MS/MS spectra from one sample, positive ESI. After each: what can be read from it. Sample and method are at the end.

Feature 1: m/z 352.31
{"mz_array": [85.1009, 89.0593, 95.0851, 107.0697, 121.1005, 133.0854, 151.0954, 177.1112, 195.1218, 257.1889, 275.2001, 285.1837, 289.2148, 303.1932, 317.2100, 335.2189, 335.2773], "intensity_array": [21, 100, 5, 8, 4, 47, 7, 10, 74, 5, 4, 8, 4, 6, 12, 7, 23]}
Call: Low-mass fragments fit 133.0854 C6H13O3+, 107.0697 C4H11O3+, 89.0593 C4H9O2+, 85.1009 C6H13+. Retention 10.3 min.

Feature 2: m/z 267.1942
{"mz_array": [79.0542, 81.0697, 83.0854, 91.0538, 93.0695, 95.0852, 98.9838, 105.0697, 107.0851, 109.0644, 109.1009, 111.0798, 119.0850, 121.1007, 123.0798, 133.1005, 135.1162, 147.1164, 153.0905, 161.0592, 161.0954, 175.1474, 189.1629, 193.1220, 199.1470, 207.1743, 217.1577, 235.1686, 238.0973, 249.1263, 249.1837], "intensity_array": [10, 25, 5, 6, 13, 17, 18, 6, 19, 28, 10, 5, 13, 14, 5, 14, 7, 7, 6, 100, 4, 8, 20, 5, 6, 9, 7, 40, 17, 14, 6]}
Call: Low-mass fragments fit 153.0905 C9H13O2+, 147.1164 C11H15+, 135.1162 C10H15+, 133.1005 C10H13+, 123.0798 C8H11O+, 121.1007 C9H13+, 119.0850 C9H11+, 109.1009 C8H13+, 109.0644 C7H9O+, 107.0851 C8H11+, 105.0697 C8H9+, 95.0852 C7H11+, 93.0695 C7H9+, 91.0538 C7H7+, 83.0854 C6H11+, 81.0697 C6H9+, 79.0542 C6H7+. Retention 10.4 min.

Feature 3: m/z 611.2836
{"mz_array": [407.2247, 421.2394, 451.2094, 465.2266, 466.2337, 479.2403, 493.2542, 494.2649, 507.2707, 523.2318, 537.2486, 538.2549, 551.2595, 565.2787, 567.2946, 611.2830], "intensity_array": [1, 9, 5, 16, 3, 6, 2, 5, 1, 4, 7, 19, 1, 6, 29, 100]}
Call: Unassigned. Retention 10.5 min.

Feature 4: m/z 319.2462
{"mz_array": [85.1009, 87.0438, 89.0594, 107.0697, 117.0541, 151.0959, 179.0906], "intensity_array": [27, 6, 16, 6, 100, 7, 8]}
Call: Low-mass fragments fit 151.0959 C6H15O4+, 117.0541 C5H9O3+, 107.0697 C4H11O3+, 89.0594 C4H9O2+, 87.0438 C4H7O2+, 85.1009 C6H13+. Retention 10.6 min.

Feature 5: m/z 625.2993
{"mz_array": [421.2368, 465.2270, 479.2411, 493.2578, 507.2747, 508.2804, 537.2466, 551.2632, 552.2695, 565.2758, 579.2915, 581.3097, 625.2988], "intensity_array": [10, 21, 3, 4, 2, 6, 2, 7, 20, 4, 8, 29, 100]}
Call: Not annotated. Retention 11.1 min.

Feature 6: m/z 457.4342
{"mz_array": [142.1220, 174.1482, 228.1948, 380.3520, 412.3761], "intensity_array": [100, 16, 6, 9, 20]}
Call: Low-mass fragments fit 174.1482 C9H20NO2+, 142.1220 C8H16NO+. Retention 11.8 min.

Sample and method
Source given for the study: environmental samples
Acquired on: Q Exactive
Study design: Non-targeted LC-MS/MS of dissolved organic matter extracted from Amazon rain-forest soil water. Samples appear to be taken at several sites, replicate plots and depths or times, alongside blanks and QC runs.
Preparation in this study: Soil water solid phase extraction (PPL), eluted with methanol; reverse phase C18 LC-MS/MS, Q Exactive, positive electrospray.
This injection: material: soil dissolved organic matter; method: C18 reverse phase, positive mode, Q Exactive; extract: solid phase extraction (PPL), methanol
Project: Soil DOM
